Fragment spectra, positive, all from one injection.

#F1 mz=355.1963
	59.049   14 (C3H7O+)
	87.044   3
	89.060   28 (C4H9O2+)
	91.057   4
	117.055   100 (C5H9O3+)
	133.086   20 (C6H13O3+)
	161.081   9 (C7H13O4+)
	177.112   5 (C8H17O4+)
	203.107   3
	231.102   4
	277.106   3
	285.010   4
	291.122   4
	309.098   2
	309.133   2
	319.117   4
	323.125   3
	337.129   5
Call: Tentatively COC(=O)COCCOCCOCCOCCOCCOCCO or a related isomer (C15H30O9, [M+H]+). Class: Carboxylic acids and derivatives. (p = 0.51). Elutes at 11.2 min.
Possible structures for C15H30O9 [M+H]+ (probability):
- COC(=O)COCCOCCOCCOCCOCCOCCO, p=0.27
- not listed, p=0.73

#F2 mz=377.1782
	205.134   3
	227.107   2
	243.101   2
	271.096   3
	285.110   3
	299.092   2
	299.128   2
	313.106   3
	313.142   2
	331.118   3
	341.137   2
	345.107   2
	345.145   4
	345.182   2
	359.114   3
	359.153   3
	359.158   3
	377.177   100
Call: The ion is C15H30NaO9+. Another ion of the same compound would help confirm this. Elutes at 11.2 min.

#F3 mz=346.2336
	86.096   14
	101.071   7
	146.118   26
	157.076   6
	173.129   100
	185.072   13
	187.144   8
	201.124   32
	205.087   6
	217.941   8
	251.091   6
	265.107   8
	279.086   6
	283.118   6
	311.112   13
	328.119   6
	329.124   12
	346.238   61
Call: By mass alone: 173.129 C8H17N2O2+, 146.118 C7H16NO2+, 101.071 C4H9N2O+, 86.096 C5H12N+. Candidate ion formulas, none certain: C16H32N3O5+ (56% of fragment height). Elutes at 11.2 min.

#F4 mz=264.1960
	58.065   2 (C3H8N+)
	91.054   21 (C7H7+)
	129.091   2 (C7H13O2+)
	137.060   2 (C8H9O2+)
	165.055   3
	169.086   10
	172.133   20 (C9H18NO2+ loss of C7H8)
	197.081   3
	204.065   2
	204.102   3
	218.117   2
	229.107   10
	232.097   7
	236.092   2
	236.128   2
	246.076   2
	246.111   3
	264.196   100 (C16H26NO2+ (precursor))
Call: C16H26NO2+; most likely C16H26NO2 as [M]+. No structure assigned. (p = 0.87). Elutes at 11.2 min.
Possible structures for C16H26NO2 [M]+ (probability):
- COC(=O)CCCCC[N+](C)(C)Cc1ccccc1 (in silico), p=0.07
- C[N+](C)(CCCCCCC(=O)O)Cc1ccccc1 (in silico), p=0.03
- not listed, p=0.90

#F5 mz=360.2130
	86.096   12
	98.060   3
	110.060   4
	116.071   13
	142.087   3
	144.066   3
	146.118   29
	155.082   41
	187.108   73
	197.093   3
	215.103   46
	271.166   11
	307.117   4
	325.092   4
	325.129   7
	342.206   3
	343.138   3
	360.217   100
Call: Candidate ion formulas, none certain: C16H30N3O6+ (78% of fragment height). If right, neutral C16H29N3O6, [M+H]+. Under C16H30N3O6+: fragments: 271.166 C13H23N2O4+, 215.103 C9H15N2O4+, 187.108 C8H15N2O3+, 155.082 C7H11N2O2+, 146.118 C7H16NO2+, 142.087 C7H12NO2+, 116.071 C5H10NO2+, 110.060 C6H8NO+, 98.060 C5H8NO+, 86.096 C5H12N+. Elutes at 11.2 min.

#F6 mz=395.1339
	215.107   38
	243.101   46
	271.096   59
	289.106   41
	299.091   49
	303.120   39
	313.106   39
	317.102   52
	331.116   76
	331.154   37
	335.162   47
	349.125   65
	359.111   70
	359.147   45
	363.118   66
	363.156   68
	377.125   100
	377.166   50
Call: C19H23O9+; most likely C19H22O9 as [M+H]+. No structure assigned. Elutes at 11.3 min.

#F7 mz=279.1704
	55.055   3
	57.070   2
	72.081   41 (C4H10N+)
	120.081   38 (C8H10N+)
	121.065   2
	149.024   36 (C8H5O3+)
	163.075   4
	180.102   100 (C10H14NO2+ loss of C5H9NO)
	190.123   2
	219.149   2
	279.171   12 (C15H23N2O3+ (precursor))
Call: Tentatively COC(=O)C(Cc1ccccc1)NC(=O)C(N)C(C)C or a related isomer (C15H22N2O3, [M+H]+). Class: Carboxylic acids and derivatives. (p = 0.56). Elutes at 11.3 min.
Possible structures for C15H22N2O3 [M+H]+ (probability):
- COC(=O)C(Cc1ccccc1)NC(=O)C(N)C(C)C, p=0.56
- methyl 2-(2-aminopentanoylamino)-3-phenylpropanoate, CCCC(N)C(=O)NC(Cc1ccccc1)C(=O)OC, p=0.08
- not listed, p=0.36

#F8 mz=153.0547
	79.054   9 (C6H7+ loss of C2H2O3)
	81.070   7 (C6H9+ loss of C2O3)
	91.054   7 (C7H7+ loss of CH2O3)
	93.034   14 (C6H5O+ loss of C2H4O2)
	93.070   71
	95.049   14 (C6H7O+ loss of C2H2O2)
	95.086   9
	97.065   15 (C6H9O+ loss of C2O2)
	107.086   32
	109.101   16
	111.044   81 (C6H7O2+ loss of C2H2O)
	111.081   100
	121.029   10 (C7H5O2+ loss of CH4O)
	125.060   71 (C7H9O2+ loss of CO)
	125.096   16
	135.081   20
	135.117   17
	153.055   68 (C8H9O3+ (precursor))
Call: The ion is C8H9O3+. (p = 1.00). Elutes at 11.3 min.

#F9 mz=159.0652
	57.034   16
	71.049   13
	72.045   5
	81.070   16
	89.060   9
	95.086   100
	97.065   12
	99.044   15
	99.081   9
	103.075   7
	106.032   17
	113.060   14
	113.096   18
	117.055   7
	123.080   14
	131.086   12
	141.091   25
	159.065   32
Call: C7H11O4+; most likely C7H10O4 as [M+H]+. No structure assigned. Elutes at 11.3 min.

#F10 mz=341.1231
	175.075   45 (C11H11O2+)
	189.091   56 (C12H13O2+)
	203.071   56 (C12H11O3+)
	203.107   46 (C13H15O2+)
	217.086   73 (C13H13O3+)
	231.102   58 (C14H15O3+)
	235.097   57 (C13H15O4+)
	245.081   66 (C14H13O4+ loss of C2H8O4)
	259.097   52 (C15H15O4+ loss of CH6O4)
	263.091   94 (C14H15O5+ loss of C2H6O3)
	277.107   77 (C15H17O5+ loss of CH2O2 + H2O)
	281.159   97
	291.085   52
	295.116   66
	305.102   59 (C16H17O6+ loss of 2 H2O)
	309.146   63
	323.110   100
	341.122   60 (C16H21O8+ (precursor))
Call: C16H21O8+; most likely C16H20O8 as [M+H]+. No structure assigned. (p = 0.93). Elutes at 11.3 min.

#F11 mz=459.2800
	72.081   2
	73.065   2
	86.096   6
	87.044   4 (C4H7O2+)
	89.060   100 (C4H9O2+)
	107.070   3
	114.943   3
	131.071   3
	133.086   81 (C6H13O3+)
	136.023   3
	177.112   24 (C8H17O4+)
	216.853   9
	221.139   4 (C10H21O5+)
	222.248   3
	383.291   2
	386.759   2
	459.280   7 (C20H43O11+ (precursor))
Call: Likely decaethylene glycol, OCCOCCOCCOCCOCCOCCOCCOCCOCCOCCO (C20H42O11, [M+H]+). Class: Organooxygen compounds. (p = 0.90). Elutes at 11.3 min.
Possible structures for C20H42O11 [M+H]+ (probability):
- decaethylene glycol, OCCOCCOCCOCCOCCOCCOCCOCCOCCOCCO, p=0.90
- not listed, p=0.10

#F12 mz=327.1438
	98.984   100
	174.992   36
	175.076   29 (C11H11O2+)
	189.091   30 (C12H13O2+)
	203.107   27 (C13H15O2+)
	217.086   26 (C13H13O3+)
	221.081   29 (C12H13O4+)
	231.102   30 (C14H15O3+ loss of C2H8O4)
	235.097   33 (C13H15O4+ loss of C3H8O3)
	249.076   31 (C13H13O5+ loss of C3H10O2)
	249.112   25 (C14H17O4+ loss of C2H6O3)
	263.091   31 (C14H15O5+ loss of C2H8O2)
	263.128   30 (C15H19O4+ loss of CH2O2 + H2O)
	281.102   34 (C14H17O6+ loss of C2H6O)
	291.122   35 (C16H19O5+ loss of 2 H2O)
	295.132   27
	309.096   40
	309.134   33 (C16H21O6+ loss of H2O)
Call: C16H23O7+; most likely C16H22O7 as [M+H]+. No structure assigned. (p = 0.71). Elutes at 11.3 min.

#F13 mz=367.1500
	201.091   25 (C13H13O2+)
	215.107   31 (C14H15O2+)
	229.086   29 (C14H13O3+)
	243.102   37 (C15H15O3+)
	261.112   27 (C15H17O4+)
	271.096   32 (C16H15O4+ loss of CH8N2O3)
	275.127   26
	285.112   34
	289.106   38
	291.170   46
	303.123   60
	321.097   28 (C16H17O7+ loss of CH6N2)
	321.131   38
	331.116   36
	335.123   50 (C16H19N2O6+ loss of CH4O)
	335.160   37
	349.129   61
	367.149   100 (C17H23N2O7+ (precursor))
Call: Ion formula probably C17H23N2O7+. Another ion of the same compound would help confirm this. (p = 0.54). Elutes at 11.4 min.

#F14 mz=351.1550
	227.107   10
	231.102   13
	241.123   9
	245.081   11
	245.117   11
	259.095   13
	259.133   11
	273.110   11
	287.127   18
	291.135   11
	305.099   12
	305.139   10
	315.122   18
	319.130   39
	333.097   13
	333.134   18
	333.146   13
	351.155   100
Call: Ion formula probably C17H23N2O6+. This spectrum alone may not be enough to confirm it. Elutes at 11.4 min.

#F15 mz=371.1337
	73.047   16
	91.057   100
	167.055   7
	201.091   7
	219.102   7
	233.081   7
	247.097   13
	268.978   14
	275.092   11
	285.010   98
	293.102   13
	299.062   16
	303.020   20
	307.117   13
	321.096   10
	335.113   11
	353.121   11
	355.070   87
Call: Reads as siloxane background ion. (p = 0.95). Elutes at 11.4 min.

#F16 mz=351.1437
	189.091   26 (C12H13O2+)
	217.086   27 (C13H13O3+)
	227.107   30 (C15H15O2+)
	231.102   34 (C14H15O3+)
	245.117   35 (C15H17O3+)
	259.097   36 (C15H15O4+ loss of C3H8O3)
	259.132   29
	273.110   38
	287.090   28
	287.127   52 (C17H19O4+ loss of CH2O2 + H2O)
	291.134   28
	305.102   46 (C16H17O6+ loss of C2H6O)
	305.139   35 (C17H21O5+ loss of CH2O2)
	315.121   45
	319.130   100
	333.097   41
	333.134   67 (C18H21O6+ loss of H2O)
	333.146   35
Call: C18H23O7+; most likely C18H22O7 as [M+H]+. No structure assigned. (p = 0.95). Elutes at 11.4 min.

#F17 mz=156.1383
	56.050   12 (C3H6N+)
	67.054   11 (C5H7+ loss of C4H11NO)
	68.058   10
	69.070   16 (C5H9+ loss of C4H9NO)
	70.065   6 (C4H8N+ loss of C5H10O)
	72.045   12 (C3H6NO+ loss of C6H12)
	82.073   8
	95.086   22 (C7H11+ loss of C2H7NO)
	96.053   8
	96.089   12
	110.068   16
	110.105   22
	112.112   100 (C7H14N+ loss of C2H4O)
	124.048   8
	128.079   6
	128.143   86 (C8H18N+ loss of CO)
	138.100   9
	156.138   62 (C9H18NO+ (precursor))
Call: C9H18NO+; most likely C9H17NO as [M+H]+. No structure assigned. (p = 0.70). Elutes at 11.4 min.

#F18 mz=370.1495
	217.086   22 (C13H13O3+)
	222.076   18 (C11H12NO4+)
	292.118   44 (C15H18NO5+ loss of C2H6O3)
	306.133   26
	310.128   34
	320.077   19
	320.113   44 (C16H18NO6+ loss of CH6O2)
	324.143   23
	334.128   22 (C17H20NO6+ loss of 2 H2O)
	335.112   25 (C17H19O7+ loss of H2O + NH3)
	338.088   20
	338.123   68
	352.102   27
	352.139   58 (C17H22NO7+ loss of H2O)
	352.176   19
	352.211   16
	353.123   29 (C17H21O8+ loss of NH3)
	370.149   100 (C17H24NO8+ (precursor))
Call: The ion is C17H24NO8+. (p = 0.99). Elutes at 11.4 min.

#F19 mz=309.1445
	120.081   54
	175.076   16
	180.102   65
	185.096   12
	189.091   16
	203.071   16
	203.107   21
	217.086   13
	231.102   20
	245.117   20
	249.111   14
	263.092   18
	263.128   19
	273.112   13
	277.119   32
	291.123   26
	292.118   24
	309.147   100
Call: Mass differences fit NH3 to 292.118, CH4O to 277.119, C5H7NO3 to 180.102. By mass alone: 120.081 C8H10N+. Possible markers: 120.081 (phenylalanine immonium). Elutes at 11.5 min.

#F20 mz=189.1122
	55.055   10 (C4H7+)
	71.049   50 (C4H7O+)
	73.065   8 (C4H9O+)
	79.054   13 (C6H7+)
	81.070   15 (C6H9+)
	83.049   7 (C5H7O+)
	83.086   5 (C6H11+)
	97.065   24 (C6H9O+ loss of C3H8O3)
	107.049   5 (C7H7O+ loss of C2H10O3)
	111.080   5 (C7H11O+ loss of C2H6O3)
	115.075   100 (C6H11O2+ loss of C3H6O2)
	125.060   56 (C7H9O2+ loss of C2H8O2)
	129.055   5 (C6H9O3+ loss of C3H8O)
	129.091   12 (C7H13O2+ loss of C2H4O2)
	131.070   53 (C6H11O3+ loss of C3H6O)
	157.005   4
	157.086   24 (C8H13O3+ loss of CH4O)
	175.016   17
Call: C9H17O4+; most likely C9H16O4 as [M+H]+. No structure assigned. (p = 0.85). Elutes at 11.5 min.

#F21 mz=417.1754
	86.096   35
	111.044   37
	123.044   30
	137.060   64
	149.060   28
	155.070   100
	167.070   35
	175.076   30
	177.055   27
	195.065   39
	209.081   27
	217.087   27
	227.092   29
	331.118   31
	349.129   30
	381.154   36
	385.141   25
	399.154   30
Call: Mass differences fit 2 H2O to 381.154. By mass alone: 167.070 C9H11O3+, 155.070 C8H11O3+, 123.044 C7H7O2+, 111.044 C6H7O2+, 86.096 C5H12N+. Possible markers: 86.096 (leucine or isoleucine immonium). Elutes at 11.5 min.

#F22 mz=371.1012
	73.047   13
	91.057   100 (C4H11S+)
	167.055   9
	229.086   8
	247.097   13
	261.112   8 (C13H19F2OS+)
	268.979   11
	275.091   13 (C13H17F2O2S+ loss of C2H2FN2Na)
	285.010   88
	289.107   8 (C14H19F2O2S+ loss of CFN2Na)
	293.101   10
	299.062   13
	303.020   20
	307.117   13 (C15H17F3NNaO+•)
	321.096   9
	335.112   13
	353.122   13
	355.070   86 (C14H15F3N2NaO2S+ loss of CH4)
Call: Tentatively COC(=O)CCN1CCN(c2cccc(SC(F)(F)F)c2)CC1 or a related isomer (C15H19F3N2O2S, [M+Na]+). (p = 0.54). Elutes at 11.5 min.

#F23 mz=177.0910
	93.070   6 (C7H9+ loss of C4H4O2)
	95.086   7 (C7H11+ loss of C4H2O2)
	101.060   11 (C5H9O2+ loss of C6H4)
	105.070   5 (C8H9+ loss of C3H4O2)
	107.086   46 (C8H11+ loss of C3H2O2)
	117.070   8 (C9H9+ loss of C2H4O2)
	121.065   6 (C8H9O+ loss of C3H4O)
	121.101   17 (C9H13+ loss of C2O2)
	131.086   18 (C10H11+ loss of CH2O2)
	135.081   9 (C9H11O+ loss of C2H2O)
	135.117   5
	149.023   100
	149.060   7 (C9H9O2+ loss of C2H4)
	149.096   16 (C10H13O+ loss of CO)
	159.044   8
	159.081   23 (C11H11O+ loss of H2O)
	159.117   6
	177.091   58 (C11H13O2+ (precursor))
Call: The ion is C11H13O2+. (p = 0.90). Elutes at 11.5 min.

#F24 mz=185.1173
	79.054   11 (C6H7+)
	83.086   14 (C6H11+)
	93.070   34 (C7H9+ loss of C3H8O3)
	95.049   17 (C6H7O+ loss of C4H10O2)
	97.065   13 (C6H9O+ loss of C4H8O2)
	107.086   39 (C8H11+ loss of C2H6O3)
	109.065   10 (C7H9O+ loss of C3H8O2)
	111.044   9 (C6H7O2+ loss of C4H10O)
	111.080   42 (C7H11O+ loss of C3H6O2)
	125.060   31 (C7H9O2+ loss of C3H8O)
	125.096   31 (C8H13O+ loss of C2H4O2)
	135.044   17
	135.081   67 (C9H11O+ loss of CH6O2)
	153.055   27
	153.091   100 (C9H13O2+ loss of CH4O)
	167.107   16 (C10H15O2+ loss of H2O)
	171.065   12
	185.117   14 (C10H17O3+ (precursor))
Call: Tentatively the lipid FA 9:2;O methyl ester (C10H16O3, [M+H]+). (p = 0.54). Elutes at 11.5 min.

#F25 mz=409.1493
	243.102   46 (C15H15O3+)
	259.097   53 (C15H15O4+)
	269.117   48 (C17H17O3+)
	273.112   53 (C16H17O4+)
	287.091   52 (C16H15O5+)
	287.128   52 (C17H19O4+)
	315.087   57 (C17H15O6+ loss of C3H10O3)
	315.122   62
	329.138   47 (C19H21O5+ loss of CH4O4)
	333.096   68
	347.111   79
	347.147   51
	365.121   62
	375.107   51 (C19H19O8+ loss of CH6O)
	375.144   81
	379.149   67
	393.118   100 (C19H21O9+ loss of CH4)
	393.159   58
Call: C20H25O9+; most likely C20H24O9 as [M+H]+. No structure assigned. (p = 0.78). Elutes at 11.5 min.

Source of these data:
Source given for the study: environmental samples
Study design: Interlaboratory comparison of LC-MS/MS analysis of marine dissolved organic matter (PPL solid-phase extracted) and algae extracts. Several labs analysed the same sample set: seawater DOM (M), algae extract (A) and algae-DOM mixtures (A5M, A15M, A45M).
Sample metadata: material: algae extract 45% in marine DOM; extract: PPL solid-phase extraction; method: laboratory 24
Title: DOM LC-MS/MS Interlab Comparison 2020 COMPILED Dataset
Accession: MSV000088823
